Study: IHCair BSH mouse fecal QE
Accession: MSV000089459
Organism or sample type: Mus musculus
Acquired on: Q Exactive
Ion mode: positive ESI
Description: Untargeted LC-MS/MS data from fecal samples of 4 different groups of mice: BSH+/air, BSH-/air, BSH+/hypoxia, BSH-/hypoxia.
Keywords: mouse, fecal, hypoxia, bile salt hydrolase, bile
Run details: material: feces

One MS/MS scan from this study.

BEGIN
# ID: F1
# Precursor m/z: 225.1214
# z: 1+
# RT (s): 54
225.1215 Th, 999 <precursor>
112.0370 Th, 306 <C3H7NNaO2+>
154.0840 Th, 47 <C6H13NNaO2+ (loss of C3H5NO)>
165.0660 Th, 40
163.0575 Th, 36
220.8412 Th, 35
100.0995 Th, 34
99.0443 Th, 31 <C5H7O2+>
186.9031 Th, 31
END
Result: Ion C9H18N2NaO3+, likely [M+Na]+ of C9H18N2O3; structure open. Likely class: Carboxylic acids and derivatives. This scan alone may not settle the call. (p = 0.72).
Structure candidates for C9H18N2O3 [M+Na]+, most likely first: 0.16 Leu-ala, CC(C)CC(N)C(=O)NC(C)C(=O)O; 0.04 Ala-Leu, CC(C)CC(NC(=O)C(C)N)C(=O)O; 0.80 not listed
